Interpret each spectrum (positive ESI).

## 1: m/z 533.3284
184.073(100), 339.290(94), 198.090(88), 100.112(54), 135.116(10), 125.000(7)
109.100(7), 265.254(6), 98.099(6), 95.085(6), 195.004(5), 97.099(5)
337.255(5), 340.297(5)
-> Small ions: 100.112 C6H14N+. Ranked ion formulas (unconfirmed): C26H49N2O7S+ (score 0.12, explains 85%). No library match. Observed at 425 s.

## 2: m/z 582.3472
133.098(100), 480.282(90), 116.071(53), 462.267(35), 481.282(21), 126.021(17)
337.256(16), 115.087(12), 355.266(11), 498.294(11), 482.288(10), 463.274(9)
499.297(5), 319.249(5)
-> Small ions: 116.071 C5H10NO2+, 115.087 C5H11N2O+. No confident formula. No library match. Observed at 234 s.

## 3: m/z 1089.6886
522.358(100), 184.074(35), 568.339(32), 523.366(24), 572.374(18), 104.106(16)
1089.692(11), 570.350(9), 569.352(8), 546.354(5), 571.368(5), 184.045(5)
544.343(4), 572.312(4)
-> Composition C54H104N2NaO14P2+; not identified further. This ion alone may not settle the call. Much of the strong signal is not assigned to this ion. Observed at 410 s.

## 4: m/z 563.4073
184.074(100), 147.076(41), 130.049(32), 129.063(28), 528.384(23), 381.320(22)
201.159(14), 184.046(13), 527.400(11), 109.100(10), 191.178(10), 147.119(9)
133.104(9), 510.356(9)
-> No confident formula. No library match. Observed at 358 s.

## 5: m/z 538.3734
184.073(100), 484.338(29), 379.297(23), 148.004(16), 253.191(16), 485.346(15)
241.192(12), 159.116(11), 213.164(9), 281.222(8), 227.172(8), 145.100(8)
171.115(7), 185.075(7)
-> Neutral losses: 3 H2O to 484.338. Small ions: 159.116 C12H15+. No confident formula. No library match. Observed at 331 s.

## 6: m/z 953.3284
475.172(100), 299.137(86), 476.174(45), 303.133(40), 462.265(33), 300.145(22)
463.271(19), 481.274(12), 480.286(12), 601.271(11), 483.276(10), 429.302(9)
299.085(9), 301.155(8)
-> Best ion formula, uncertain: C45H53N4O19+. Observed at 278 s.
Fragment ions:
  303.133 C16H19N2O4+
  301.155 C17H21N2O3+
  300.145 C14H22NO6+
  299.137 C17H19N2O3+

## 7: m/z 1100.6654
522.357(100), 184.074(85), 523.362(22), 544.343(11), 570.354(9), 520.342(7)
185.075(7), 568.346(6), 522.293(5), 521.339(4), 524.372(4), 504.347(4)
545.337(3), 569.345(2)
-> Composition C56H100N3O14P2+; not identified further. This ion alone may not settle the call. Much of the strong signal is not assigned to this ion. Observed at 407 s.

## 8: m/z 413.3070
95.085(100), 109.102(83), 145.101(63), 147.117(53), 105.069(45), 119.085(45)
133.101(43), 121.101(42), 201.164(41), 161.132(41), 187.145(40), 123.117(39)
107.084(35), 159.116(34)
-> Best ion formula, uncertain: C27H41O3+. Observed at 386 s.
Fragment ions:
  201.164 C15H21+
  161.132 C12H17+
  159.116 C12H15+
  147.117 C11H15+
  145.101 C11H13+
  133.101 C10H13+
  123.117 C9H15+
  121.101 C9H13+
  119.085 C9H11+
  109.102 C8H13+
  107.084 C8H11+
  105.069 C8H9+
  95.085 C7H11+

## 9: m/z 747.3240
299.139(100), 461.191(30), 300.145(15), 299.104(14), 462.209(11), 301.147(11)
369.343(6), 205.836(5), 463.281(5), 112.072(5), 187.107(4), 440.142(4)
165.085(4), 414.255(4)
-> Best ion formula, uncertain: C39H47N4O11+. This scan alone may not settle the call. Observed at 348 s.
Fragment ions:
  440.142 C22H22N3O7+
  300.145 C14H22NO6+
  299.139 C17H19N2O3+
  187.107 C8H15N2O3+
Chance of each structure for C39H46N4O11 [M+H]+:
  C=CC1=C(C)C(=Cc2[nH]c(Cc3[nH]c(C=C4NC(=O)C(C)=C4C=C)c(C)c3CCC(=O)OCC3OC(O)C(O)C(O)C3O)c(CCC(=O)O)c2C)NC1=O: 0.14
  C=CC1=C(C)C(=Cc2[nH]c(Cc3[nH]c(C=C4NC(=O)C(C)=C4C=C)c(C)c3CCC(=O)O)c(CCC(=O)OC3OC(CO)C(O)C(O)C3O)c2C)NC1=O: 0.11
  C=CC1=C(C)C(=Cc2[nH]c(Cc3[nH]c(C=C4NC(=O)C(C)=C4C=C)c(C)c3CCC(=O)OC3OC(CO)C(O)C(O)C3O)c(CCC(=O)O)c2C)NC1=O (in silico): 0.04
  none of these: 0.71

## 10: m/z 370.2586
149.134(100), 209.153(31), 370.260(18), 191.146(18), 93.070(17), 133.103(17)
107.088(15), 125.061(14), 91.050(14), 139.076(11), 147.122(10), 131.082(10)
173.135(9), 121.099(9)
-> Composition C20H36NO5+; not identified further. This scan alone may not settle the call. Observed at 309 s.

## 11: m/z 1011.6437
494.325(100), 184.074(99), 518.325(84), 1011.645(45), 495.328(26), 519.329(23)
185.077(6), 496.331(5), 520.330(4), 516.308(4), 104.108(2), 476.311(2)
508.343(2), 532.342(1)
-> Tentatively the lipid LPC 17:2 (C25H48NO7P, [2M+H]+). This ion alone may not settle the call. Observed at 368 s.
Fragment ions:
  1011.645 C50H97N2O14P2+ (precursor)
  184.074 C5H15NO4P+

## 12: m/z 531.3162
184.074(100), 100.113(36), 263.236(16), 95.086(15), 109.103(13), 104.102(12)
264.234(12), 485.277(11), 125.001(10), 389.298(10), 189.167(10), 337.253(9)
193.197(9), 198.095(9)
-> Small ions: 100.113 C6H14N+, 95.086 C7H11+. No confident formula. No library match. Observed at 409 s.

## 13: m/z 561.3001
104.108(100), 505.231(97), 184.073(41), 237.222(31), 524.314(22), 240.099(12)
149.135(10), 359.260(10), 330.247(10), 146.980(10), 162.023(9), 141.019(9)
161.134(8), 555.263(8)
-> Small ions: 141.019 C6H5O4+, 104.108 C5H14NO+. No confident formula. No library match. Observed at 371 s.

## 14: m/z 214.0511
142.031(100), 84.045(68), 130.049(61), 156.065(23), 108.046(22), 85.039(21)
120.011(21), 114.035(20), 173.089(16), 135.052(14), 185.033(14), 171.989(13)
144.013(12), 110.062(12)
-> No confident formula. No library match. Observed at 192 s.

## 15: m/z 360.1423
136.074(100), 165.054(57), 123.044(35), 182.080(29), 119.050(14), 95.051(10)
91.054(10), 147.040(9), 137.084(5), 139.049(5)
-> Best ion formula, uncertain: C19H22NO6+. Class: Carboxylic acids and derivatives. Observed at 79 s.
Fragment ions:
  182.080 C9H12NO3+
  165.054 C9H9O3+
  136.074 C8H10NO+
  123.044 C7H7O2+
  119.050 C8H7O+
  91.054 C7H7+

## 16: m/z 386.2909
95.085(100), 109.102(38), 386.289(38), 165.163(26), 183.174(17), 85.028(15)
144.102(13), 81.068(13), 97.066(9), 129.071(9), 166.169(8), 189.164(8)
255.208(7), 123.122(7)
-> Best ion formula, uncertain: C21H40NO5+. Observed at 347 s.
Fragment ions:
  386.289 C21H40NO5+ (precursor)
  255.208 C19H27+
  189.164 C14H21+
  183.174 C12H23O+
  165.163 C12H21+
  144.102 C7H14NO2+
  97.066 C6H9O+
  95.085 C7H11+
  85.028 C4H5O2+
Chance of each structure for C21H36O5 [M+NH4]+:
  Carboprost, CCCCCC(C)(O)C=CC1C(O)CC(O)C1CC=CCCCC(=O)O: 0.11
  COC(=O)C(C)C1CCC(C)(CCC2=C(C)C(OC)CCC2(C)C)OO1: 0.05
  none of these: 0.84

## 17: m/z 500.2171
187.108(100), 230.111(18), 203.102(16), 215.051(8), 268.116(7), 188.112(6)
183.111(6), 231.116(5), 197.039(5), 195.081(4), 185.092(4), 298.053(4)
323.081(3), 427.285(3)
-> C19H35N5NaO7S+; most likely C19H35N5O7S as [M+Na]+. No structure assigned. This ion alone may not settle the call. Observed at 194 s.

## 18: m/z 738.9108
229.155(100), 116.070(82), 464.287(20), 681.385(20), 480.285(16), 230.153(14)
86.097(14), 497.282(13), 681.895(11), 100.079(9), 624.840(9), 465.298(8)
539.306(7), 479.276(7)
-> Small ions: 116.070 C5H10NO2+, 86.097 C5H12N+. No confident formula. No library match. Observed at 305 s.

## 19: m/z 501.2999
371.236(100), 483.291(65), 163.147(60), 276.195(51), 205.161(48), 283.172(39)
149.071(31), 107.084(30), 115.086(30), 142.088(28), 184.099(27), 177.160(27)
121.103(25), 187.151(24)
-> Best ion formula, uncertain: C25H45N2O6S+. Observed at 357 s.
Fragment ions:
  483.291 C25H43N2O5S+
  371.236 C19H35N2O3S+
  283.172 C16H27O2S+
  276.195 C17H26NO2+
  205.161 C11H25OS+
  187.151 C11H23S+
  177.160 C8H21N2O2+
  163.147 C12H19+
  149.071 C8H9N2O+
  115.086 C5H11N2O+
Chance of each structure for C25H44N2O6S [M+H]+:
  CCCCCC=CCC=CCC(O)CC(=O)SCCNC(=O)CCNC(=O)C(O)C(C)(C)CO (in silico): 0.11
  none of these: 0.89

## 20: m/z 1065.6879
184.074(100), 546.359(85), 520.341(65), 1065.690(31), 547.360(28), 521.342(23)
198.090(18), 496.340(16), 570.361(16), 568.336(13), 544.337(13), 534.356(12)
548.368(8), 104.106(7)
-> Best ion formula, uncertain: C52H104N2NaO14P2+. This ion alone may not settle the call. Much of the strong signal is not assigned to this ion. Observed at 397 s.

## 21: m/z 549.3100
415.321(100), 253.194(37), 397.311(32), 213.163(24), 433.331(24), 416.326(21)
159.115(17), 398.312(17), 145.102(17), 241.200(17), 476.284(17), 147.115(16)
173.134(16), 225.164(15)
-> No confident formula. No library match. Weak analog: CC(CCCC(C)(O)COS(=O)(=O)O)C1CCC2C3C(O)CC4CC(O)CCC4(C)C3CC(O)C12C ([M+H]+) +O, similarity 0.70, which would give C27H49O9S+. Observed at 284 s.

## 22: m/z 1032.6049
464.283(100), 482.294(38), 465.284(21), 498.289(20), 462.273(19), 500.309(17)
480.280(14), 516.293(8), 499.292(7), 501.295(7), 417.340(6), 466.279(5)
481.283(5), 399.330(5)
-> Best ion formula, uncertain: C52H91N2O14S2+. The selected precursor is its M+1 isotope peak. Observed at 303 s.

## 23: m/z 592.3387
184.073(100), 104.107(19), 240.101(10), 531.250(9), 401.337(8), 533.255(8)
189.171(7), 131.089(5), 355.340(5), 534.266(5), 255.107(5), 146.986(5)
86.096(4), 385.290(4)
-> Best ion formula, uncertain: C30H52NNaO7P+. This ion alone may not settle the call. Observed at 407 s.
Fragment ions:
  401.337 C25H46NaO2+
  104.107 C5H14NO+
  86.096 C5H12N+

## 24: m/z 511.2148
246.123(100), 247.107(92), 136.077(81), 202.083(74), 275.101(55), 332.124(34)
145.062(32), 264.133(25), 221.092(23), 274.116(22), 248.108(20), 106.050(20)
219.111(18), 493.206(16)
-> Neutral losses: H2O to 493.206. Small ions: 136.077 C8H10NO+, 106.050 C3H8NO3+. No confident formula. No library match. Observed at 195 s.

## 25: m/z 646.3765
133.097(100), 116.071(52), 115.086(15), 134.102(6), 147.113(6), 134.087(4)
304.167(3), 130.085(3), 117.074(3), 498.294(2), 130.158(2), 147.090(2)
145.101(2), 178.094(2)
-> Small ions: 116.071 C5H10NO2+, 115.086 C5H11N2O+. No confident formula. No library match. Observed at 239 s.

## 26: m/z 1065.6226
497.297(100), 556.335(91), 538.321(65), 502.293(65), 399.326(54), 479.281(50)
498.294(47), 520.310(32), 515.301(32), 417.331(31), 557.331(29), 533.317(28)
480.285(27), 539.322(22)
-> Best ion formula, uncertain: C54H97O16S2+. Observed at 307 s.

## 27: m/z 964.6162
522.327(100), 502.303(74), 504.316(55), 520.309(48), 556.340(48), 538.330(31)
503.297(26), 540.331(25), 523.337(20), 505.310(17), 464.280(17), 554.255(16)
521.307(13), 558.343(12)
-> Best ion formula, uncertain: C52H82N7O10+. This ion alone may not settle the call. Observed at 311 s.

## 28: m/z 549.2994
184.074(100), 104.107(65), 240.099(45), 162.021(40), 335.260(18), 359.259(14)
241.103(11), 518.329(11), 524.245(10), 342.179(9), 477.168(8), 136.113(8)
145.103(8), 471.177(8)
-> Small ions: 136.113 C9H14N+, 104.107 C5H14NO+. Ranked ion formulas (unconfirmed): C29H45N2O6S+ (score 0.09, explains 81%). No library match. Observed at 367 s.

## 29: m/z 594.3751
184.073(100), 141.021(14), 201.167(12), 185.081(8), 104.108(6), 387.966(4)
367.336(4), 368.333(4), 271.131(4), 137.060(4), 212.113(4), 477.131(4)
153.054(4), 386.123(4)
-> Tentatively the lipid PC 21:1;O (C29H56NO9P, [M+H]+). Observed at 428 s.
Fragment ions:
  368.333 C26H42N+
  367.336 C27H43+
  185.081 C9H13O4+
  184.073 C5H15NO4P+
  104.108 C5H14NO+

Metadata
Organism: Mus musculus
Mass spectrometer: maXis
Preparation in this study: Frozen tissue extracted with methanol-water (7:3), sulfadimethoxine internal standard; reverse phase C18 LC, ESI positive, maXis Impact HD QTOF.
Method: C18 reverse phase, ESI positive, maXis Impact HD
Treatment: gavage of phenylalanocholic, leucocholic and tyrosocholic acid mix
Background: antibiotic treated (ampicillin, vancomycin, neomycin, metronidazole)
Health: healthy
Material: gall bladder
Extract: methanol-water (7:3)
Study: Antibiotic Mice All Tissue
